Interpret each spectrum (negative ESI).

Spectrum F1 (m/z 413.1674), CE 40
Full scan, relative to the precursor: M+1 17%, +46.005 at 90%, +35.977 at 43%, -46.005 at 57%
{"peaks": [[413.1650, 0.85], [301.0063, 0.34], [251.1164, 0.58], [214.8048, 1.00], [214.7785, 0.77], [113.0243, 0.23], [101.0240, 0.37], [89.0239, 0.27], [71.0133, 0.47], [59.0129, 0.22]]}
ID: Ion formula C16H29O12-; adduct and structure open. This scan alone may not settle the call. Retention time: 295 s.

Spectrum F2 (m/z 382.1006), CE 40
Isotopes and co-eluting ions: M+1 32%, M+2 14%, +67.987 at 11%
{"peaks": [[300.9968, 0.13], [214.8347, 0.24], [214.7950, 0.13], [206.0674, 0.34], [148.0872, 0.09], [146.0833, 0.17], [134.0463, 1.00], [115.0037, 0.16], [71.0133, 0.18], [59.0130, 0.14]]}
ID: [M-H]- of C14H17N5O8; a weak lead is S-N6-succinyladenosine, O=C(O)CC(Nc1ncnc2c1ncn2C1OC(CO)C(O)C1O)C(=O)O or something close to it. Retention time: 296 s.
Peak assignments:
- 59.0130 C2H3O2-
- 71.0133 C3H3O2-
- 115.0037 C4H3O4-
- 134.0463 C5H4N5-
- 146.0833 C9H10N2-•
- 148.0872 C8H10N3-
- 206.0674 C8H8N5O2-
Structure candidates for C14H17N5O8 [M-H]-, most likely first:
- S-N6-succinyladenosine, O=C(O)CC(Nc1ncnc2c1ncn2C1OC(CO)C(O)C1O)C(=O)O 0.38
- other 0.62

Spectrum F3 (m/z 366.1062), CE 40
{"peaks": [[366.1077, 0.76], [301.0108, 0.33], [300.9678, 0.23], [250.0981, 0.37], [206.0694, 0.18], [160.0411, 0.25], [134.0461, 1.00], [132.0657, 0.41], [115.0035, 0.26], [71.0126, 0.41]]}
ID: No annotation. The spectrum may be mixed. Retention time: 296 s.

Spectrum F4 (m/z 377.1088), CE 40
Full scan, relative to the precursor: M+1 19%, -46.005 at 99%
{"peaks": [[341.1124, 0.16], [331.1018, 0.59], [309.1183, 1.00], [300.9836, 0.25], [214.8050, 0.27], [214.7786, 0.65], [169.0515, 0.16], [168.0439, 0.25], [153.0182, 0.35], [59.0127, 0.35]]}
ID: Ion formula C15H21O11-; adduct and structure open. Retention time: 292 s.

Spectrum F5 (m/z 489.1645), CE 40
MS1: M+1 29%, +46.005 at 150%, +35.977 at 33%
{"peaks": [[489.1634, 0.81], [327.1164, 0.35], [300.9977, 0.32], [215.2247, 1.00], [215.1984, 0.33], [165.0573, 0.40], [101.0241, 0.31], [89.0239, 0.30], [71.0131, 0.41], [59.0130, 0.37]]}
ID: Precursor loses C12H20O10 to 165.0573. Retention time: 296 s.

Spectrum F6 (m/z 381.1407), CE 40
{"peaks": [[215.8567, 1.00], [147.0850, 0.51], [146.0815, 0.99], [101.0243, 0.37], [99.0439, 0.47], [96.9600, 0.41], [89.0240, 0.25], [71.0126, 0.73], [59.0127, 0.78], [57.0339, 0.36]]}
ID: Ion formula C15H25O11-; adduct and structure open. The spectrum may be mixed. Retention time: 294 s.

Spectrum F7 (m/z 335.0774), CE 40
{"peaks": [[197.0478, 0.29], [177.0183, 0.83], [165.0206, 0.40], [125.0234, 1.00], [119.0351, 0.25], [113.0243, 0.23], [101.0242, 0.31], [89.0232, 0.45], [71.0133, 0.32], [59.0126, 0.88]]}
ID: Unknown. The spectrum may be mixed. Retention time: 294 s.

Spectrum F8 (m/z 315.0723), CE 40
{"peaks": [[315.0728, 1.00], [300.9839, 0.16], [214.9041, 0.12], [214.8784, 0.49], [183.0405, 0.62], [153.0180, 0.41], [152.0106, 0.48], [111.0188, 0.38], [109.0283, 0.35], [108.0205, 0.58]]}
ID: Precursor loses C6H10O5 to 153.0180. The spectrum may be mixed. Retention time: 295 s.

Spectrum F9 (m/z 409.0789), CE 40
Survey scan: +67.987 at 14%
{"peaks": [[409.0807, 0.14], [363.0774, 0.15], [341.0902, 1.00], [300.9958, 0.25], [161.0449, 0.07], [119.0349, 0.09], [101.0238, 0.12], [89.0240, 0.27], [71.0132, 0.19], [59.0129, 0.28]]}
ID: Not annotated. Retention time: 294 s.

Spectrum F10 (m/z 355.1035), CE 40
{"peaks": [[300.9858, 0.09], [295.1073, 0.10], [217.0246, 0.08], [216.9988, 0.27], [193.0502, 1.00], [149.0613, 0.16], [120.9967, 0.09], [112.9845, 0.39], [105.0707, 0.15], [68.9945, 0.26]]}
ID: Ion C16H19O9-, likely [M-H]- of C16H20O9; structure open. The spectrum may be mixed. Retention time: 297 s.

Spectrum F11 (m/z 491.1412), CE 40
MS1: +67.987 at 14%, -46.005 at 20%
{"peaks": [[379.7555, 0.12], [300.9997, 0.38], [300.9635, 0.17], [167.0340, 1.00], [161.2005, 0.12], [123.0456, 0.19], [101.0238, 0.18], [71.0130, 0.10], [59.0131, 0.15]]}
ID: Ion formula probably C20H27O14-. This scan alone may not settle the call. Retention time: 291 s.
Peak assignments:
- 59.0131 C2H3O2-
- 71.0130 C3H3O2-
- 101.0238 C4H5O3-
- 167.0340 C8H7O4-

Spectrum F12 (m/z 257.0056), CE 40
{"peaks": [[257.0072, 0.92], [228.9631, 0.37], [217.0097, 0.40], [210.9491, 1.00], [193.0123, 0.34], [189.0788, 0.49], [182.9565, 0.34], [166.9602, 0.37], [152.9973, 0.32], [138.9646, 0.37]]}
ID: Not annotated. The spectrum may be mixed. Retention time: 297 s.

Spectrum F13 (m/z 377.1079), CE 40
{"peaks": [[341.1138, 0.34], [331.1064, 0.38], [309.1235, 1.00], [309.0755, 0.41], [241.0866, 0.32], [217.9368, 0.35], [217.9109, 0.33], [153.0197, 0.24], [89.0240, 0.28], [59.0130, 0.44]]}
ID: Ion formula C15H21O11-; adduct and structure open. This scan alone may not settle the call. Some main peaks are unassigned, so the spectrum may be mixed. The spectrum may be mixed. Retention time: 294 s.

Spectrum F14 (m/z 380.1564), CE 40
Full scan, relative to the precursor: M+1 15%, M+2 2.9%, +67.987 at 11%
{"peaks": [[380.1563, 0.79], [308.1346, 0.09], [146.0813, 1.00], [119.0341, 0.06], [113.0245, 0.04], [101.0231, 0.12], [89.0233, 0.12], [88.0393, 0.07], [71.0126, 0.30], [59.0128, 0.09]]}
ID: Unknown. Retention time: 293 s.

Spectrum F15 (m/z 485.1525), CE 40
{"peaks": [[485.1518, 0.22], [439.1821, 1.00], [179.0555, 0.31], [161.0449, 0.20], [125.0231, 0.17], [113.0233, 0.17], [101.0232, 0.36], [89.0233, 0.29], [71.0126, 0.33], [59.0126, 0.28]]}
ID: No confident match or formula. The spectrum may be mixed. Retention time: 291 s.

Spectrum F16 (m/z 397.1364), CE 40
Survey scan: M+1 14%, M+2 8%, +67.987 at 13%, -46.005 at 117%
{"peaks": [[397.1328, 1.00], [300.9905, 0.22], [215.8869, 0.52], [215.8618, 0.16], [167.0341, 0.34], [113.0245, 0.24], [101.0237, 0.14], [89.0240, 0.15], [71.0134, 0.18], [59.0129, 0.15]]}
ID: Ion formula probably C15H25O12-. This scan alone may not settle the call. Retention time: 296 s.
Peak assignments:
- 59.0129 C2H3O2-
- 71.0134 C3H3O2-
- 89.0240 C3H5O3-
- 101.0237 C4H5O3-
- 113.0245 C5H5O3-
- 167.0341 C8H7O4-
- 397.1328 C15H25O12- (precursor)

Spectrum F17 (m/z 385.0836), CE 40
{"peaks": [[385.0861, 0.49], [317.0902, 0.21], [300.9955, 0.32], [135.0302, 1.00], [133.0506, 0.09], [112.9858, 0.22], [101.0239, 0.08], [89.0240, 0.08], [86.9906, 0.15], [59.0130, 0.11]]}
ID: Unassigned. The spectrum may be mixed. Retention time: 295 s.

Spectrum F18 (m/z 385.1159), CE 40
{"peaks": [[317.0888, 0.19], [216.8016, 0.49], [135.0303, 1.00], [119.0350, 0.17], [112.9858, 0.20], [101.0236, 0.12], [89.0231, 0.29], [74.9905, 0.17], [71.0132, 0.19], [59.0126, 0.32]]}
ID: Unknown. The spectrum may be mixed. Retention time: 292 s.

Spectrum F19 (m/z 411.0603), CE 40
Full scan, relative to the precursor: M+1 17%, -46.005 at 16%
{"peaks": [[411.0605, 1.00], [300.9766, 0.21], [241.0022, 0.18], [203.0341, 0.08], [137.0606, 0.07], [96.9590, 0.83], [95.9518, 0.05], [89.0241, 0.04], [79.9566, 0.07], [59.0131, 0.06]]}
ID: No annotation. Retention time: 293 s.

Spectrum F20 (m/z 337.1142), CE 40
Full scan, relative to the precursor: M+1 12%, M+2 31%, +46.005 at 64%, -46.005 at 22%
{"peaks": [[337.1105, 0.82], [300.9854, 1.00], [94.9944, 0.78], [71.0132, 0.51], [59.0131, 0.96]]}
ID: Ion formula C13H21O10-; adduct and structure open. Retention time: 291 s.

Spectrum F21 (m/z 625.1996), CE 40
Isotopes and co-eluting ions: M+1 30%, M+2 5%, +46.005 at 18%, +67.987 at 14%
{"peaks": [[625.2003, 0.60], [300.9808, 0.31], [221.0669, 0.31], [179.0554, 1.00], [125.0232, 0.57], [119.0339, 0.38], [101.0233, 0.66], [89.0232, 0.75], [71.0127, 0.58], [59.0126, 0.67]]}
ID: Unknown. Retention time: 296 s.

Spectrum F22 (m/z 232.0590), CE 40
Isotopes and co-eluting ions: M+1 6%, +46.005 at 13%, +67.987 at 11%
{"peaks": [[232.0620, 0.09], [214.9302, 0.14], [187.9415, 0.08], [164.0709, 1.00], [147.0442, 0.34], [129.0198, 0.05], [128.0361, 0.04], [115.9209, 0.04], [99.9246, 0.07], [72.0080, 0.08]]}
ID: Likely Phenylalanine, NC(Cc1ccccc1)C(=O)O (C9H11NO2, [M-H+HCOONa]-). Likely class: Carboxylic acids and derivatives. Another ion of the same compound would help confirm this. Retention time: 292 s.
Peak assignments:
- 72.0080 C2H2NO2-
- 147.0442 C9H7O2-
- 164.0709 C9H10NO2-

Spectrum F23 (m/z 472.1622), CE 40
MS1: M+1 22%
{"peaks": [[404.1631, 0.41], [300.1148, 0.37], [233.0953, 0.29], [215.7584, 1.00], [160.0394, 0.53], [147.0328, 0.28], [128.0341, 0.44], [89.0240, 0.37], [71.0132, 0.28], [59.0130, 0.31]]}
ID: No annotation. Retention time: 292 s.

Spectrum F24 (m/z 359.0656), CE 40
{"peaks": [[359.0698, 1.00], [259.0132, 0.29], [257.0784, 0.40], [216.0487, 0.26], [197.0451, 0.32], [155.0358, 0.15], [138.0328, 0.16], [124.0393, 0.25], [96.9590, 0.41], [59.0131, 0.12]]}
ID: Not annotated. The spectrum may be mixed. Retention time: 291 s.

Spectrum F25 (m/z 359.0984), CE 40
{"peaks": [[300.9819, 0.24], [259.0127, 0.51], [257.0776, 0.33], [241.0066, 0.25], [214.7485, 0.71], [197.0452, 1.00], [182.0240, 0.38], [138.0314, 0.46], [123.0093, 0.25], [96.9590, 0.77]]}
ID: Ion formula C15H19O10-; adduct and structure open. This scan alone may not settle the call. The spectrum may be mixed. Retention time: 292 s.

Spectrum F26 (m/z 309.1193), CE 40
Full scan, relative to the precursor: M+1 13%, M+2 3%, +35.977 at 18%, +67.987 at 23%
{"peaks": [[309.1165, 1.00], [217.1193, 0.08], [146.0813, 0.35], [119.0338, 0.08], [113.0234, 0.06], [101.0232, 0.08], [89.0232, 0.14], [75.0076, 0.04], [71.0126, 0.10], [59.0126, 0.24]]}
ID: Ion C12H21O9-, likely [M-H]- of C12H22O9; structure open. This scan alone may not settle the call. Retention time: 294 s.
Peak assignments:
- 59.0126 C2H3O2-
- 71.0126 C3H3O2-
- 75.0076 C2H3O3-
- 89.0232 C3H5O3-
- 101.0232 C4H5O3-
- 113.0234 C5H5O3-
- 119.0338 C4H7O4-
- 309.1165 C12H21O9- (precursor)

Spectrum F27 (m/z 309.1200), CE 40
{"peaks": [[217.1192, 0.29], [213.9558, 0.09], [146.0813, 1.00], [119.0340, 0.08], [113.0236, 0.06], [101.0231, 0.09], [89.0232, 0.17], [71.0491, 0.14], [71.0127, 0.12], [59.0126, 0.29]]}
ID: Formula candidates: C13H17N4O5- (54% of fragment height). The spectrum may be mixed. Retention time: 292 s.

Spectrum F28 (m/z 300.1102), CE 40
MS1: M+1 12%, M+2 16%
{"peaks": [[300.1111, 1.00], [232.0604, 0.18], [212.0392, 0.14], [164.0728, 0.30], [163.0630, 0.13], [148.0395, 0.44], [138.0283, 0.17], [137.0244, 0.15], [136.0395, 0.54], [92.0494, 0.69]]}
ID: No confident match or formula. Retention time: 291 s.

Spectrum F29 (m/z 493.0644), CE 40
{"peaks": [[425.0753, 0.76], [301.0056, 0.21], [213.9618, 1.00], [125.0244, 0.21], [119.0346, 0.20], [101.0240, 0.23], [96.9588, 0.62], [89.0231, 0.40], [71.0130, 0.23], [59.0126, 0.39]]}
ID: Not annotated. The spectrum may be mixed. Retention time: 295 s.

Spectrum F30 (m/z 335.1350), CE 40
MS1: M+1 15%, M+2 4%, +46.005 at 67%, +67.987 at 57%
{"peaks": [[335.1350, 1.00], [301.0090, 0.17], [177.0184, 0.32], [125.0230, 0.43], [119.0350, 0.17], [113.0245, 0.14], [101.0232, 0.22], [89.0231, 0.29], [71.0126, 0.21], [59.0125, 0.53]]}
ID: No confident match or formula. Retention time: 294 s.

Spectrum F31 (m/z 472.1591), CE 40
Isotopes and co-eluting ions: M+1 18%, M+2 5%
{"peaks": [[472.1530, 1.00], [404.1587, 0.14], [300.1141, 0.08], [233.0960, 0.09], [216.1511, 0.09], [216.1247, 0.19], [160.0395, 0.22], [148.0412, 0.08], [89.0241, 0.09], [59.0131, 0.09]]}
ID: Unassigned. Retention time: 293 s.

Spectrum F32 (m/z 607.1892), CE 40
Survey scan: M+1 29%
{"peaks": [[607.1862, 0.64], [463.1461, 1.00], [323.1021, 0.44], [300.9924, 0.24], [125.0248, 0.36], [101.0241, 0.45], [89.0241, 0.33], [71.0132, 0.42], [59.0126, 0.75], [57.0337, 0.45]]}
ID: No confident match or formula. Retention time: 296 s.

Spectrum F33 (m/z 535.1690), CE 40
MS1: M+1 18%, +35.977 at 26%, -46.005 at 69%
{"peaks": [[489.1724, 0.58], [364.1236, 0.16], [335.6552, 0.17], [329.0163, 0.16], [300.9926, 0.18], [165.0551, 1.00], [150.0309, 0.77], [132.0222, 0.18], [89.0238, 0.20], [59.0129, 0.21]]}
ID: Unassigned. Retention time: 295 s.

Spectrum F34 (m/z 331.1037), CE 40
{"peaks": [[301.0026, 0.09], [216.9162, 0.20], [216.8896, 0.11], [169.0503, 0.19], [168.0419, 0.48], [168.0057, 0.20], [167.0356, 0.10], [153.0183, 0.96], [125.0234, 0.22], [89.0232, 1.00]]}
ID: Ion formula probably C14H19O9-. The spectrum may be mixed. Retention time: 293 s.
Peak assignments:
- 89.0232 C3H5O3-
- 125.0234 C6H5O3-
- 153.0183 C7H5O4-
- 168.0057 C7H4O5-•
- 168.0419 C8H8O4-•
- 169.0503 C8H9O4-

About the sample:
Sample origin: Triticum aestivum
Acquired on: Thermo Q Exactive HF-X Orbitrap
Study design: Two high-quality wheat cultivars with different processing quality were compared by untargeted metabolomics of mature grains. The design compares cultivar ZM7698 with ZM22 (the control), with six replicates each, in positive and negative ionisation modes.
Strain: Zhoumai 22
Method: negative polarity, C18
Extract: 80% methanol
Material: grain
Run details: cultivar: ZM22
Project: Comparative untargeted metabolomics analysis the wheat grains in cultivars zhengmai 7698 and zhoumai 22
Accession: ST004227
